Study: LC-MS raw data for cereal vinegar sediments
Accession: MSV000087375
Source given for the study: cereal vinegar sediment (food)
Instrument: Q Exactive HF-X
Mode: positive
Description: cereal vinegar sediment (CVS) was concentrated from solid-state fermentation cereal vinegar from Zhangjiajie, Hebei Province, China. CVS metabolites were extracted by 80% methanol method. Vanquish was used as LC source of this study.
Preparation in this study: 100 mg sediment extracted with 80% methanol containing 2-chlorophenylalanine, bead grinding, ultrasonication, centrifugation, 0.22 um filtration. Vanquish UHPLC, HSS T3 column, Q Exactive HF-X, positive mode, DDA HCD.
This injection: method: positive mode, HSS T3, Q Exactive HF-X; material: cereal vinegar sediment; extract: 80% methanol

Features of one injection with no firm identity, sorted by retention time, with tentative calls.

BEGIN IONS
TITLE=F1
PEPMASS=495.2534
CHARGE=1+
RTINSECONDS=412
70.066 351 C4H8N+
72.082 99 C4H10N+
84.045 68 C4H6NO+
84.082 54 C5H10N+
85.029 48 C4H5O2+
86.097 180 C5H12N+
110.072 387 C5H8N3+
116.071 102 C5H10NO2+
142.087 51 C7H12NO2+
156.078 66 C6H10N3O2+
239.114 97
249.099 375
267.109 999 C11H15N4O4+
380.195 59 C17H26N5O5+
END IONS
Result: Ion formula probably C22H35N6O7+.

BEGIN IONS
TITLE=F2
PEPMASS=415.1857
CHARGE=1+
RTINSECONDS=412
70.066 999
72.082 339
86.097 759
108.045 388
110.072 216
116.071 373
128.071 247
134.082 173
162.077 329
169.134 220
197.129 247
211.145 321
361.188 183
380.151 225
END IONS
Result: Losses from the precursor: H2O + NH3 to 380.151. Ranked ion formulas (unconfirmed): C22H27N2O6+ (84% of fragment height). Top candidate: [M+H]+ of C22H26N2O6. Assuming C22H27N2O6+: fragments: 380.151 C22H22NO5+, 211.145 C11H19N2O2+, 197.129 C10H17N2O2+, 169.134 C9H17N2O+, 162.077 C6H12NO4+, 134.082 C5H12NO3+, 128.071 C6H10NO2+, 116.071 C5H10NO2+, 108.045 C6H6NO+, 86.097 C5H12N+, 72.082 C4H10N+, 70.066 C4H8N+. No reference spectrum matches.

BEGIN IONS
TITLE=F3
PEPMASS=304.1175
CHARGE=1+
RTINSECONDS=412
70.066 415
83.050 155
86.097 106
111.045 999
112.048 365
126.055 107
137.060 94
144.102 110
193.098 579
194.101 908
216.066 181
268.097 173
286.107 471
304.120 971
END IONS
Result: Ion formula probably C16H18NO5+.

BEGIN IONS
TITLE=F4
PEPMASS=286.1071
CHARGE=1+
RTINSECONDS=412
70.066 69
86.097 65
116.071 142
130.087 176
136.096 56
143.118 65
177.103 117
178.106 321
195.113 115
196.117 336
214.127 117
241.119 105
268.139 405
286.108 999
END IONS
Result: Ion formula probably C16H16NO4+. Another ion of the same compound would help confirm this. Some main peaks are unassigned, so the spectrum may be mixed.

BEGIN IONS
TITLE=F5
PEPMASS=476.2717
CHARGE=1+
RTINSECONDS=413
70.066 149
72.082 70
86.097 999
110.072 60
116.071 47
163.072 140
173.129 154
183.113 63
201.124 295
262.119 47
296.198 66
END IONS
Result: Small ions: 173.129 C8H17N2O2+, 110.072 C5H8N3+, 86.097 C5H12N+, 72.082 C4H10N+, 70.066 C4H8N+. No confident formula. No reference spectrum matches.

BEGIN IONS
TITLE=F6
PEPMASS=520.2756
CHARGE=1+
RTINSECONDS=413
70.066 999 C4H8N+
72.082 150 C4H10N+
84.045 133 C4H6NO+
84.082 111 C5H10N+
86.097 545 C5H12N+
110.072 232 C5H8N3+
116.071 195 C5H10NO2+
171.114 95 C8H15N2O2+
227.103 110 C10H15N2O4+
242.151 102 C11H20N3O3+
279.135 397 C14H19N2O4+
388.156 104 C22H20N4O3+•
436.208 256 C21H30N3O7+
484.232 160 C25H32N4O6+•
END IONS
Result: C25H38N5O7+; most likely C25H37N5O7 as [M+H]+. No structure assigned.
Candidates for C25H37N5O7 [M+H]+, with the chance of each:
  0.17 CC(C)CC(N)C(=O)NC(CCC(N)=O)C(=O)N1CCCC1C(=O)NC(Cc1ccc(O)cc1)C(=O)O (in silico)
  0.83 something else

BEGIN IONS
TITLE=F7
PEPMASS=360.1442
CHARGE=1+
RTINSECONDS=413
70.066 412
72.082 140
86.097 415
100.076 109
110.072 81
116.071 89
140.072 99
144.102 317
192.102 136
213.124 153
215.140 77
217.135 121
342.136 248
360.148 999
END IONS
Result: Losses from the precursor: H2O to 342.136. Small ions: 144.102 C7H14NO2+, 140.072 C7H10NO2+, 116.071 C5H10NO2+, 110.072 C5H8N3+, 100.076 C5H10NO+, 86.097 C5H12N+, 72.082 C4H10N+, 70.066 C4H8N+. No confident formula. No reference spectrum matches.

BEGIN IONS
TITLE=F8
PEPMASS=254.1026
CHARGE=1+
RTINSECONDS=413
86.097 156 C5H12N+
88.076 173 C4H10NO+
123.045 267 C7H7O2+
136.076 460 C8H10NO+
166.087 166 C9H12NO2+
176.071 178 C10H10NO2+
177.103 330
194.082 151 C10H12NO3+
195.113 297
208.098 460 C11H14NO3+
236.093 243 C12H14NO4+
236.130 228
237.124 285
254.104 999 C12H16NO5+ (precursor)
END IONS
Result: C12H16NO5+; most likely C12H15NO5 as [M+H]+. No structure assigned.

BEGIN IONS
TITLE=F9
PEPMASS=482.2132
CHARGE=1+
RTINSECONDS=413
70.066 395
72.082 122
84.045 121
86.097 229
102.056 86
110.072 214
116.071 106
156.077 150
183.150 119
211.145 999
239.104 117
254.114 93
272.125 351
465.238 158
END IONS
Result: Small ions: 156.077 C6H10N3O2+, 116.071 C5H10NO2+, 110.072 C5H8N3+, 102.056 C4H8NO2+, 86.097 C5H12N+, 84.045 C4H6NO+, 72.082 C4H10N+, 70.066 C4H8N+. Ranked ion formulas (unconfirmed): C22H32N3O9+ (85% of fragment height). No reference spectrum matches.

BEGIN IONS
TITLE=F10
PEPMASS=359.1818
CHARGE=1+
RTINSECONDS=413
70.066 997 C4H8N+
72.082 252 C4H10N+
86.097 999 C5H12N+
96.045 584 C5H6NO+
97.029 322 C5H5O2+
115.087 671 C5H11N2O+
158.097 595 C11H12N+
182.082 231 C9H12NO3+
185.056 365 C7H9N2O4+
196.077 186 C13H10NO+
197.129 413 C10H17N2O2+
215.140 377 C10H19N2O3+
217.134 471 C13H17N2O+
315.172 268
END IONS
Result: Ion formula probably C16H27N2O7+.

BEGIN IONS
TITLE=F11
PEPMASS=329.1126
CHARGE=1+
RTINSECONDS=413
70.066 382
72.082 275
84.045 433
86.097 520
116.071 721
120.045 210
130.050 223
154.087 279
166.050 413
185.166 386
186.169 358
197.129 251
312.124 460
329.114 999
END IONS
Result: Small ions: 154.087 C8H12NO2+, 130.050 C5H8NO3+, 116.071 C5H10NO2+, 86.097 C5H12N+, 84.045 C4H6NO+, 72.082 C4H10N+, 70.066 C4H8N+. No confident formula. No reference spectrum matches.

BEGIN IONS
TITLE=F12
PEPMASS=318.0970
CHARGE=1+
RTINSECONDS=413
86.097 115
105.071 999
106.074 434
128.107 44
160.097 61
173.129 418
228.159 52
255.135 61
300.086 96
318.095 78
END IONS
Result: Small ions: 173.129 C8H17N2O2+, 160.097 C7H14NO3+, 105.071 C8H9+, 86.097 C5H12N+. No confident formula. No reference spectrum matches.

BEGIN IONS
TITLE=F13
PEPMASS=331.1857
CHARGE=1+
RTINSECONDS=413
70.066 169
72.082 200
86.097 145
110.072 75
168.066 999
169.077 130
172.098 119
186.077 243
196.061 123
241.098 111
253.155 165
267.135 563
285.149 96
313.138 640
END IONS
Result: Small ions: 172.098 C8H14NO3+, 168.066 C8H10NO3+, 110.072 C5H8N3+, 86.097 C5H12N+, 72.082 C4H10N+, 70.066 C4H8N+. No confident formula. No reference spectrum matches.

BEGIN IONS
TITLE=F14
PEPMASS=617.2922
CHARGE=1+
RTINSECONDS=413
70.066 999 C4H8N+
72.082 214 C4H10N+
84.045 190 C4H6NO+
86.097 171 C5H12N+
101.072 466 C4H9N2O+
110.072 166 C5H8N3+
116.071 201 C5H10NO2+
147.077 195 C5H11N2O3+
217.135 297 C13H17N2O+
226.119 373 C10H16N3O3+
227.102 240 C8H13N5O3+•
244.130 581 C10H18N3O4+
245.114 296 C10H17N2O5+
373.175 231
END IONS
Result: C29H41N6O9+; most likely C29H40N6O9 as [M+H]+. No structure assigned.

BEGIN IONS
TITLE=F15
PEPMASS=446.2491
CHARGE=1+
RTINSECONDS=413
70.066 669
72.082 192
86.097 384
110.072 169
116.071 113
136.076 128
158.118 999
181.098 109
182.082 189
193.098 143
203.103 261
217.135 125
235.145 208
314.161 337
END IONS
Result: Small ions: 158.118 C8H16NO2+, 136.076 C8H10NO+, 116.071 C5H10NO2+, 110.072 C5H8N3+, 86.097 C5H12N+, 72.082 C4H10N+, 70.066 C4H8N+. Ranked ion formulas (unconfirmed): C20H36N3O8+ (89% of fragment height). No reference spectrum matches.
